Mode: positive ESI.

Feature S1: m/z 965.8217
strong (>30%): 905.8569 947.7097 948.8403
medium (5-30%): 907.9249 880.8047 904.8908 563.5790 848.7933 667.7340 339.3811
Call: Ion formula probably C61H109N2O6+. This ion alone may not settle the call. Retention 1641 s.

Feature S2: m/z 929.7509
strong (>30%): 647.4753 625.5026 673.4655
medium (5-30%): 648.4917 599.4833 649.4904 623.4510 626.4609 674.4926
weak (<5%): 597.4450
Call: The ion is C59H102NaO6+. A better scan would help confirm this. Retention 1641 s.

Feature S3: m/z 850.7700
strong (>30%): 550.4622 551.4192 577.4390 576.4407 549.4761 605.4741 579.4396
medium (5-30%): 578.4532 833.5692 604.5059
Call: Ion formula probably C53H102NO6+. The selected precursor is its M+2 isotope peak. Retention 1645 s.

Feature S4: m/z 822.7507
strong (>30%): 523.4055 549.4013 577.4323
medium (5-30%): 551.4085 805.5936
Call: Ion formula probably C51H100NO6+. A better scan would help confirm this. Much of the strong signal is not assigned to this ion. Retention 1645 s.

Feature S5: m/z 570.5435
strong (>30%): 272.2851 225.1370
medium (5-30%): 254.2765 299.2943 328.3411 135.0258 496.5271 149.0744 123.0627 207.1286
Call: Ion formula probably C35H72NO4+. A better scan would help confirm this. Retention 1647 s.

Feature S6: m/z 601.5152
strong (>30%): 601.5185 [precursor] 95.0851 [C7H11+] 109.1009 [C8H13+] 135.1167 [C10H15+] 121.1009 [C9H13+]
medium (5-30%): 263.2365 [C18H31O+] 123.1166 [C9H15+] 97.1007 [C7H13+] 149.1322 [C11H17+] 265.2522 [C18H33O+]
Call: Ion formula probably C39H69O4+. Retention 1649 s.

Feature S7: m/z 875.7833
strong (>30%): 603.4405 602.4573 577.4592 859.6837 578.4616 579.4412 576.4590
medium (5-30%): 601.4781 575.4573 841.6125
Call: Ion formula probably C55H104NO6+. The selected precursor is its M+1 isotope peak. Retention 1655 s.

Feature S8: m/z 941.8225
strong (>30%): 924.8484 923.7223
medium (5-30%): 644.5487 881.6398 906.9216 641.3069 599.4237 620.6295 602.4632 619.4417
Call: Ion formula probably C59H109N2O6+. This ion alone may not settle the call. Retention 1660 s.

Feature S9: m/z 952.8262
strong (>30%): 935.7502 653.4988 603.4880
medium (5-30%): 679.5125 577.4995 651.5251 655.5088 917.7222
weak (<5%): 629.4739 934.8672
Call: Ion formula probably C61H110NO6+. Much of the strong signal is not assigned to this ion. Retention 1662 s.

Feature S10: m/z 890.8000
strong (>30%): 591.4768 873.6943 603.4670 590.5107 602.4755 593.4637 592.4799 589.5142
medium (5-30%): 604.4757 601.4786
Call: Ion formula probably C56H106NO6+. The selected precursor is its M+2 isotope peak. Retention 1665 s.

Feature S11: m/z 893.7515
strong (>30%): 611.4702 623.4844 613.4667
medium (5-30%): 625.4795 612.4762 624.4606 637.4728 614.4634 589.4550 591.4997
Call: The ion is C56H102NaO6+. A better scan would help confirm this. Retention 1666 s.

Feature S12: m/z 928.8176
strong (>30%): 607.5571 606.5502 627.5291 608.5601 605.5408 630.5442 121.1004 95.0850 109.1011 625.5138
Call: Ion formula probably C59H108NO6+. The selected precursor is its M+2 isotope peak. Retention 1666 s.

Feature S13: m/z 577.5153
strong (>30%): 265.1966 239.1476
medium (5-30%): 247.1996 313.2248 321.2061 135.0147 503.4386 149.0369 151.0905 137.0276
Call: The ion is C37H69O4+. A better scan would help confirm this. Retention 1673 s.

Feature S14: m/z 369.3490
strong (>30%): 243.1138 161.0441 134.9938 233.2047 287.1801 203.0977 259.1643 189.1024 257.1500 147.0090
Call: The ion is C27H45+. A better scan would help confirm this. Much of the strong signal is not assigned to this ion. Retention 1674 s.

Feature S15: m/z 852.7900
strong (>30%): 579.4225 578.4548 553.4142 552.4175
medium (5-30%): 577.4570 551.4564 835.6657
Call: Ion formula probably C53H104NO6+. The selected precursor is its M+2 isotope peak. Retention 1675 s.

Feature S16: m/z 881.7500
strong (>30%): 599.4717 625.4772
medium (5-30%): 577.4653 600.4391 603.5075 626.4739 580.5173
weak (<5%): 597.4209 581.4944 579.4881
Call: Ion formula probably C55H102NaO6+. A better scan would help confirm this. Retention 1677 s.

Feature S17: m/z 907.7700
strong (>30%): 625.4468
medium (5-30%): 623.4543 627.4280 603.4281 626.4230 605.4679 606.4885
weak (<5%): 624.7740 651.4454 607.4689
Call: The ion is C57H104NaO6+. A better scan would help confirm this. Retention 1677 s.

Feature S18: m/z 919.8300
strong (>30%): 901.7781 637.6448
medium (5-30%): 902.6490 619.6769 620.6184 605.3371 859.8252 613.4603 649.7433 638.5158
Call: Ion formula probably C57H109N2O6+. The selected precursor is its M+2 isotope peak. Retention 1679 s.

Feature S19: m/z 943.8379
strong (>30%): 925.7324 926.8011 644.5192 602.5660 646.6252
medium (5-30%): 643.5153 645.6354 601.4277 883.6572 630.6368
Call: Ion formula probably C59H111N2O6+. This ion alone may not settle the call. Retention 1684 s.

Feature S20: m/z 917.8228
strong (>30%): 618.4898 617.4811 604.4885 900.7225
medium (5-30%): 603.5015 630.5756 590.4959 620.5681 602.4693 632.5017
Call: Ion formula probably C57H109N2O6+. A better scan would help confirm this. Retention 1684 s.

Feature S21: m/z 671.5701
strong (>30%): 303.2285 [C18H32NaO2+] 671.5716 [precursor]
medium (5-30%): 369.3502 [C27H45+] 304.2319 161.1319 [C12H17+]
weak (<5%): 147.1164 [C11H15+]
Call: Tentatively the lipid CE 18:2 (C45H76O2, [M+Na]+). Retention 1686 s.

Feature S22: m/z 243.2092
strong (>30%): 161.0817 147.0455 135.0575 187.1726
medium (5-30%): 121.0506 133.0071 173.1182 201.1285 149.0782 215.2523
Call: The ion is C18H27+. A better scan would help confirm this. Much of the strong signal is not assigned to this ion. Retention 1690 s.

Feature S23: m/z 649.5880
strong (>30%): 649.5897 [precursor]
medium (5-30%): 361.3092 [C24H41O2+] 373.3090 [C25H41O2+] 333.2781 [C22H37O2+] 319.2625 [C21H35O2+] 95.0850 [C7H11+] 109.1008 [C8H13+] 321.2779 [C21H37O2+] 441.3716 [C30H49O2+] 387.3248 [C26H43O2+]
Call: Ion formula probably C45H77O2+. Retention 1691 s.

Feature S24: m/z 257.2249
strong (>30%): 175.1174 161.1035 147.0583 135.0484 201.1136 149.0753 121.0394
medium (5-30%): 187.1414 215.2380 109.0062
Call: The ion is C19H29+. A better scan would help confirm this. Much of the strong signal is not assigned to this ion. Retention 1694 s.

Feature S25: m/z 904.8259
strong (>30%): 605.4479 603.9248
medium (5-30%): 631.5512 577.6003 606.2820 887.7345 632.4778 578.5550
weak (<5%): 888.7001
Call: Ion formula probably C57H110NO6+. A better scan would help confirm this. Much of the strong signal is not assigned to this ion. Retention 1696 s.

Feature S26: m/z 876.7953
strong (>30%): 577.4678 [C35H63NO5+•] 603.4930
medium (5-30%): 859.6464
weak (<5%): 579.4541 602.6471 575.4859
Call: Ion formula probably C55H106NO6+. A better scan would help confirm this. Retention 1696 s.

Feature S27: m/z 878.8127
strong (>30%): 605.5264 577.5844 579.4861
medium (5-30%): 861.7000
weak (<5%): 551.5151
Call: Ion formula probably C55H108NO6+. Retention 1698 s.

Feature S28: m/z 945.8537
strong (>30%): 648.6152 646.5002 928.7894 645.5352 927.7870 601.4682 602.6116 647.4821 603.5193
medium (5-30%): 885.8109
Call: Ion formula probably C59H113N2O6+. This ion alone may not settle the call. Retention 1700 s.

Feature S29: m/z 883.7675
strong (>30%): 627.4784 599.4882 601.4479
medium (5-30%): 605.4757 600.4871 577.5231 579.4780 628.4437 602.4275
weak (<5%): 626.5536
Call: The ion is C55H104NaO6+. A better scan would help confirm this. Retention 1701 s.

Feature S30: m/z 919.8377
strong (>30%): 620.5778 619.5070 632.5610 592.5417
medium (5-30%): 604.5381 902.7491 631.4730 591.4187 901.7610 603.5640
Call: Ion formula probably C57H111N2O6+. This ion alone may not settle the call. Retention 1703 s.

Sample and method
Organism: Homo sapiens
Mass spectrometer: LTQ Velos ETD
Study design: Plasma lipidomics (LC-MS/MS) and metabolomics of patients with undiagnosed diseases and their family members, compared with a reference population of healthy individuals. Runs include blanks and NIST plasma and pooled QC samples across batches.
Method: LC-MS/MS lipidomics, positive mode
Material: blood plasma
Clinical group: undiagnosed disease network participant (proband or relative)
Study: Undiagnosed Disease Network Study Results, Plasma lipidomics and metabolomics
